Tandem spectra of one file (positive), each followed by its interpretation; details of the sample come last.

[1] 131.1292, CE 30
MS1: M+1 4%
60.0559,48
63.0067,6
72.0809,100 = C4H10N+ loss of CH5N3
85.0478,23
114.1026,25 = C5H12N3+ loss of NH3
131.1295,17 = C5H15N4+ (precursor)
What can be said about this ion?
[M+H]+ of C5H14N4; probably Agmatine, N=C(N)NCCCCN or a near isomer. Class: Organonitrogen compounds. Retention 480 s.
Structure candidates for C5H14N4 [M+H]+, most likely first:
47% Agmatine, N=C(N)NCCCCN
53% none of these

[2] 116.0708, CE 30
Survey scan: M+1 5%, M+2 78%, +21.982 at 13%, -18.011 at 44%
70.0653,100 = C4H8N+ pyrrolinium (proline/pyrrolidine immonium)
116.0708,27 = C5H10NO2+ (precursor)
What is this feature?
Best structure, with high confidence: Proline, O=C(O)C1CCCN1 (C5H9NO2, [M+H]+). Class: Carboxylic acids and derivatives. A better scan would help confirm this. Retention 474 s.
Structure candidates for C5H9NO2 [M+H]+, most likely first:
90% Proline, O=C(O)C1CCCN1
10% none of these

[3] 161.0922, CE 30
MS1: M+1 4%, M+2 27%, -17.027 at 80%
72.0810,3
84.0445,51 = C4H6NO+ loss of C2H7NO2
87.0438,4 = C4H7O2+ loss of C2H6N2O
97.0842,4
98.0602,4 = C5H8NO+ loss of CH5NO2
115.0867,39 = C5H11N2O+ loss of CH2O2
116.0707,4 = C5H10NO2+ loss of CH3NO
130.0500,28 = C5H8NO3+ loss of CH5N
144.0657,100 = C6H10NO3+ loss of NH3
161.0922,20 = C6H13N2O3+ (precursor)
What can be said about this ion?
Tentatively N5-methylglutamine, CNC(=O)CCC(N)C(=O)O (C6H12N2O3, [M+H]+). Retention 478 s.
Structure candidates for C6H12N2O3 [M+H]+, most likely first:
69% N5-methylglutamine, CNC(=O)CCC(N)C(=O)O
31% none of these

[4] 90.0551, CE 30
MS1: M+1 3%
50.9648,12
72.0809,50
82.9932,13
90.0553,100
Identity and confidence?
The ion is C3H8NO2+. Retention 483 s.

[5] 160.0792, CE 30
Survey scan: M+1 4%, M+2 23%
53.0390,10 = C4H5+
55.0546,5 = C4H7+
61.0109,14 = C2H5S+ loss of C5H9NO
65.0058,22 = CH5OS+ loss of C6H9N
67.0544,30 = C5H7+ loss of C2H7NOS
69.0701,33 = C5H9+ loss of C2H5NOS
70.0653,8 = C4H8N+ loss of C3H6OS
79.0545,12 = C6H7+ loss of CH7NOS
95.0493,55 = C6H7O+ loss of CH7NS
96.0809,100 = C6H10N+ loss of CH4OS
105.0448,19
115.0577,16 = C6H11S+ loss of CH3NO
142.9960,31
160.0790,88 = C7H14NOS+ (precursor)
Which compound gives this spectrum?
Tentatively 6-methylsulfinylhexanenitrile, C[S+]([O-])CCCCCC#N (C7H13NOS, [M+H]+). Retention 480 s.
Structure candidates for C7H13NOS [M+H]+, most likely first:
52% 6-methylsulfinylhexanenitrile, C[S+]([O-])CCCCCC#N
7% 6-(methylthio)hexanenitrile oxide, CSCCCCCC#[N+][O-]
41% none of these

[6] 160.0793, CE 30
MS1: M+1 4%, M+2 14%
53.0389,10 = C4H5+
55.0546,7 = C4H7+
61.0110,14 = C2H5S+ loss of C5H9NO
65.0058,20 = CH5OS+ loss of C6H9N
67.0544,27 = C5H7+ loss of C2H7NOS
69.0700,31 = C5H9+ loss of C2H5NOS
70.0653,7 = C4H8N+ loss of C3H6OS
79.0543,12 = C6H7+ loss of CH7NOS
95.0492,50 = C6H7O+ loss of CH7NS
96.0809,100 = C6H10N+ loss of CH4OS
105.0449,17
115.0579,15 = C6H11S+ loss of CH3NO
142.9960,33
160.0791,73 = C7H14NOS+ (precursor)
Identity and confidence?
Tentatively 6-methylsulfinylhexanenitrile, C[S+]([O-])CCCCCC#N (C7H13NOS, [M+H]+). Retention 476 s.
Structure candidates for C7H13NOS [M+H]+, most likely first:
52% 6-methylsulfinylhexanenitrile, C[S+]([O-])CCCCCC#N
7% 6-(methylthio)hexanenitrile oxide, CSCCCCCC#[N+][O-]
41% none of these

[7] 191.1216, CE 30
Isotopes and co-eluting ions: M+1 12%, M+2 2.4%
52.0434,12
85.9642,10
146.0637,100 = C6H12NOS+ loss of C2H7N
What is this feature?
Tentative composition C8H19N2OS+. Retention 475 s.
Structure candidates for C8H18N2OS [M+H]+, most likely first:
28% prothiocarb, CCSC(=O)NCCCN(C)C
72% none of these

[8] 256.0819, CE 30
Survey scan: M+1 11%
115.0391,3
124.0395,100 = C6H6NO2+ (*[n+]1cccc(C(=O)[O-])c1)
133.0496,6 = C5H9O4+ (*C1OC(CO)C(O)C1O)
155.0813,4
165.0652,3
208.0827,5
238.0939,5
256.0791,5 = C11H14NO6+ (precursor)
Identity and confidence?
Likely ribosylnicotinic acid, O=C([O-])c1ccc[n+](C2OC(CO)C(O)C2O)c1 (C11H14NO6, [M]+). Class: Organooxygen compounds. Retention 473 s.
Structure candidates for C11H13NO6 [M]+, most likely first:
82% ribosylnicotinic acid, O=C([O-])c1ccc[n+](C2OC(CO)C(O)C2O)c1
18% none of these

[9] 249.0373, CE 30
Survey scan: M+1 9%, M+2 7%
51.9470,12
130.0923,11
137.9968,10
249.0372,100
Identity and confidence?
Tentative composition C7H14KO7+. This ion alone may not settle the call. Retention 478 s.

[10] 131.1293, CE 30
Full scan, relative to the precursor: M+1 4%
60.0561,40
72.0809,100 = C4H10N+ loss of CH5N3
82.9945,5
85.0479,23
114.1029,35 = C5H12N3+ loss of NH3
131.1293,12 = C5H15N4+ (precursor)
What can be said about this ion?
[M+H]+ of C5H14N4; probably Agmatine, N=C(N)NCCCCN or a near isomer. Class: Organonitrogen compounds. Retention 473 s.
Structure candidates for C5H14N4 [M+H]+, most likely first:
45% Agmatine, N=C(N)NCCCCN
55% none of these

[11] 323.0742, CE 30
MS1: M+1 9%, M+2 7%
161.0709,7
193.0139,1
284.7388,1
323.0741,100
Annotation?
The ion is C10H20KO9+. This ion alone may not settle the call. Retention 482 s.

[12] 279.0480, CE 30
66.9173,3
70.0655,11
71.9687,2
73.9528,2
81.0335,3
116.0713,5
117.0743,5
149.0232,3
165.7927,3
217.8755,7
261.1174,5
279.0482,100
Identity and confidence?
Fragments with one fitting formula: 149.0232 C8H5O3+, 81.0335 C5H5O+, 70.0655 C4H8N+. Retention 479 s.

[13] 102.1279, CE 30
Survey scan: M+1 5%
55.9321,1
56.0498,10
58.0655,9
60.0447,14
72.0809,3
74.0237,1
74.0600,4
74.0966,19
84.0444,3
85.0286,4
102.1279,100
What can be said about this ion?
Tentatively Triethylamine, CCN(CC)CC (C6H15N, [M+H]+). Retention 481 s.

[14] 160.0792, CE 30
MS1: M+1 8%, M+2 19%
53.0390,9 = C4H5+
55.0546,5 = C4H7+
61.0109,15 = C2H5S+ loss of C5H9NO
65.0059,20 = CH5OS+ loss of C6H9N
67.0544,30 = C5H7+ loss of C2H7NOS
69.0700,34 = C5H9+ loss of C2H5NOS
70.0653,6 = C4H8N+ loss of C3H6OS
79.0542,11 = C6H7+ loss of CH7NOS
95.0492,49 = C6H7O+ loss of CH7NS
96.0809,100 = C6H10N+ loss of CH4OS
105.0448,17
115.0577,17 = C6H11S+ loss of CH3NO
142.9962,26
160.0792,80 = C7H14NOS+ (precursor)
What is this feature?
Tentatively 6-methylsulfinylhexanenitrile, C[S+]([O-])CCCCCC#N (C7H13NOS, [M+H]+). Retention 473 s.
Structure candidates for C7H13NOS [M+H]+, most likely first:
52% 6-methylsulfinylhexanenitrile, C[S+]([O-])CCCCCC#N
7% 6-(methylthio)hexanenitrile oxide, CSCCCCCC#[N+][O-]
41% none of these

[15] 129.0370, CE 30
53.0389,4 = C4H5+ loss of C2H4OS
55.0545,9 = C4H7+ loss of C2H2OS
57.0451,9
61.0110,98 = C2H5S+ loss of C4H4O
81.0336,10 = C5H5O+ loss of CH4S
83.0605,15
84.0447,5
87.0263,5 = C4H7S+ loss of C2H2O
101.0418,10 = C5H9S+ loss of CO
111.0919,4
112.0997,100
129.0370,5 = C6H9OS+ (precursor)
Best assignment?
The ion is C6H9OS+. The spectrum may be mixed. Retention 475 s.
Structure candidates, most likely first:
35% Furfuryl methyl sulfide, CSCc1ccco1 as [M+H]+
12% 5-methylsulfanylpent-1-yn-3-one, C#CC(=O)CCSC as [M+H]+
4% 5-methylsulfanylpent-2-enoic acid, CSCCC=CC(=O)O as [M+H-H2O]+
49% none of these

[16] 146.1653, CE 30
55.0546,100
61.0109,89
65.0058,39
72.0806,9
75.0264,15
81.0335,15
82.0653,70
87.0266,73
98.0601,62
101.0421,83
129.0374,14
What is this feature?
[M+H]+ of C7H19N3; probably spermidine, NCCCCNCCCN or a near isomer. Much of the strong signal is not assigned to this ion. The spectrum may be mixed. Retention 480 s.

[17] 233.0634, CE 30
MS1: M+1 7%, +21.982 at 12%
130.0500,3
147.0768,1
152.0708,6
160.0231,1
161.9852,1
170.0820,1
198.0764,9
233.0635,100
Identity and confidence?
Tentative composition C7H14NaO7+. This ion alone may not settle the call. Retention 477 s.

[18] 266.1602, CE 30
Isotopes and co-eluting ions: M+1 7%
104.1071,23 = C5H14NO+
202.1271,1
266.1600,100 = C11H24NO6+ (precursor)
What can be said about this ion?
Tentative composition C11H24NO6+. Retention 484 s.

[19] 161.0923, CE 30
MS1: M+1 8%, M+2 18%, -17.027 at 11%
56.0498,100 = C3H6N+
60.0446,5 = C2H6NO+
84.0445,8 = C4H6NO+ loss of C2H7NO2
86.0350,5
87.0443,3
97.0839,4
98.0602,6 = C5H8NO+ loss of CH5NO2
101.0711,24 = C4H9N2O+ loss of C2H4O2
102.0551,32 = C4H8NO2+ loss of C2H5NO
115.0868,38 = C5H11N2O+ loss of CH2O2
119.0821,3
143.0816,14 = C6H11N2O2+ loss of H2O
144.0657,78 = C6H10NO3+ loss of NH3
161.0931,30 = C6H13N2O3+ (precursor)
Annotation?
Tentatively 4-Acetamido-2-aminobutanoic acid, CC(=O)NCCC(N)C(=O)O (C6H12N2O3, [M+H]+). Class: Carboxylic acids and derivatives. Retention 485 s.
Structure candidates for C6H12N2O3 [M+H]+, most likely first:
64% 4-Acetamido-2-aminobutanoic acid, CC(=O)NCCC(N)C(=O)O
8% 2-acetamido-4-aminobutanoic acid, CC(=O)NC(CCN)C(=O)O
28% none of these

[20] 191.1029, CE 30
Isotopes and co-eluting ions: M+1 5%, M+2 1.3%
84.0445,21 = C4H6NO+
110.0601,3
128.0707,58 = C6H10NO2+ loss of CH5NO2
130.0500,62 = C5H8NO3+ loss of C2H7NO
145.0973,21 = C6H13N2O2+ loss of CH2O2
156.0656,100 = C7H10NO3+ loss of H2O + NH3
174.0763,61 = C7H12NO4+ loss of NH3
191.1027,35 = C7H15N2O4+ (precursor)
Annotation?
Tentatively 5-amino-2-(2-hydroxyethylamino)-5-oxopentanoic acid, NC(=O)CCC(NCCO)C(=O)O (C7H14N2O4, [M+H]+). Class: Carboxylic acids and derivatives. Retention 485 s.
Structure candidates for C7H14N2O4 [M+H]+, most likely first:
56% 5-amino-2-(2-hydroxyethylamino)-5-oxopentanoic acid, NC(=O)CCC(NCCO)C(=O)O
44% none of these

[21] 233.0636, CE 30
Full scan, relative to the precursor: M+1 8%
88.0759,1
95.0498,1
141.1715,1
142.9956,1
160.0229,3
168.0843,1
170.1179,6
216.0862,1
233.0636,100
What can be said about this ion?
The ion is C7H14NaO7+. This ion alone may not settle the call. Retention 474 s.

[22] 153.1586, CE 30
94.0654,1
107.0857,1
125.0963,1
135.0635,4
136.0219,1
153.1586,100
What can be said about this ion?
No confident match or formula. Retention 472 s.

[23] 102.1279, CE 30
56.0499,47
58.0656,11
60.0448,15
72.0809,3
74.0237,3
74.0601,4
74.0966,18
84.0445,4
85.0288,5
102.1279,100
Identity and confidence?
The ion is C6H16N+. The spectrum may be mixed. Retention 486 s.

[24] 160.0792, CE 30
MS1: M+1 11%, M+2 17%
53.0389,8 = C4H5+
55.0545,6 = C4H7+
61.0110,13 = C2H5S+ loss of C5H9NO
65.0058,21 = CH5OS+ loss of C6H9N
67.0545,31 = C5H7+ loss of C2H7NOS
69.0701,37 = C5H9+ loss of C2H5NOS
70.0653,6 = C4H8N+ loss of C3H6OS
79.0544,12 = C6H7+ loss of CH7NOS
95.0493,38 = C6H7O+ loss of CH7NS
96.0809,100 = C6H10N+ loss of CH4OS
105.0449,14
115.0578,19 = C6H11S+ loss of CH3NO
142.9962,21
160.0790,75 = C7H14NOS+ (precursor)
What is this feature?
Tentatively 6-methylsulfinylhexanenitrile, C[S+]([O-])CCCCCC#N (C7H13NOS, [M+H]+). Retention 483 s.
Structure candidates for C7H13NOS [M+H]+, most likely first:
51% 6-methylsulfinylhexanenitrile, C[S+]([O-])CCCCCC#N
7% 6-(methylthio)hexanenitrile oxide, CSCCCCCC#[N+][O-]
42% none of these

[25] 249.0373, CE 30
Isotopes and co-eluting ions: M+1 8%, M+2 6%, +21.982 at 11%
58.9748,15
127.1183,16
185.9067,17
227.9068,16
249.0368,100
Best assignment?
Likely inorganic or metal-containing ion. Retention 482 s.

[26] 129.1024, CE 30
55.0546,3 = C4H7+ loss of C2H6N2O
57.0452,6 = C2H5N2+ loss of C4H8O
61.0110,71
81.0336,4
83.0605,11 = C4H7N2+ loss of C2H6O
84.0445,2
87.0263,4
101.0422,6
112.0997,72
129.1024,100 = C6H13N2O+ (precursor)
Identity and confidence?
C6H13N2O+; most likely C6H12N2O as [M+H]+. No structure assigned. The spectrum may be mixed. Retention 476 s.
Structure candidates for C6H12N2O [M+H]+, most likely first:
19% N-(3,4,5,6-tetrahydro-2H-azepin-7-yl)hydroxylamine, ONC1=NCCCCC1
7% 1-oxido-4-aza-1-azoniabicyclo[2.2.2]octane, [O-][N+]12CCN(CC1)CC2
74% none of these

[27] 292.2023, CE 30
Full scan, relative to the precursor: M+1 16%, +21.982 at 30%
70.0654,6 = C4H8N+
72.0810,13 = C4H10N+
75.0917,2
112.1122,9 = C7H14N+
118.0686,15
129.1389,10 = C7H17N2+
146.0212,4
146.1653,16 = C7H20N3+
147.0442,63 = C9H7O2+
204.1025,6 = C12H14NO2+ loss of C4H12N2
218.1181,11 = C13H16NO2+ loss of C3H10N2
275.1758,16 = C16H23N2O2+ loss of NH3
292.2022,100 = C16H26N3O2+ (precursor)
Which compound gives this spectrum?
Tentatively p-Coumaroyl spermidine, NCCCNCCCCNC(=O)C=Cc1ccc(O)cc1 (C16H25N3O2, [M+H]+). Retention 475 s.
Structure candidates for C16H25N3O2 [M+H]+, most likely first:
53% p-Coumaroyl spermidine, NCCCNCCCCNC(=O)C=Cc1ccc(O)cc1
4% NCCCCNCCCNC(=O)C=Cc1ccc(O)cc1 (in silico)
43% none of these

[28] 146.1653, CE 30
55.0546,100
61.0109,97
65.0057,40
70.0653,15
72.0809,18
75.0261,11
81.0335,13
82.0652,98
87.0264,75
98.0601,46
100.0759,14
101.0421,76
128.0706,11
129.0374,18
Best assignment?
[M+H]+ of C7H19N3; probably spermidine, NCCCCNCCCN or a near isomer. Much of the strong signal is not assigned to this ion. The spectrum may be mixed. Retention 484 s.

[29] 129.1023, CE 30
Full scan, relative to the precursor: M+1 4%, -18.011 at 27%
55.0547,4 = C4H7+ loss of C2H6N2O
57.0451,5 = C2H5N2+ loss of C4H8O
61.0109,51
81.0334,5
83.0604,10 = C4H7N2+ loss of C2H6O
87.0263,2
101.0421,3
111.0916,2
112.0996,72
129.1023,100 = C6H13N2O+ (precursor)
Identity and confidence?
C6H13N2O+; most likely C6H12N2O as [M+H]+. No structure assigned. Retention 480 s.
Structure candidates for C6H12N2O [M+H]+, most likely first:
19% N-(3,4,5,6-tetrahydro-2H-azepin-7-yl)hydroxylamine, ONC1=NCCCCC1
7% 1-oxido-4-aza-1-azoniabicyclo[2.2.2]octane, [O-][N+]12CCN(CC1)CC2
74% none of these

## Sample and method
Source: Arabidopsis thaliana
Instrument: Thermo Q Exactive HF hybrid Orbitrap
This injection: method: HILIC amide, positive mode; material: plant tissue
Project: Arabidopsis Nit1 knockout metabolomics
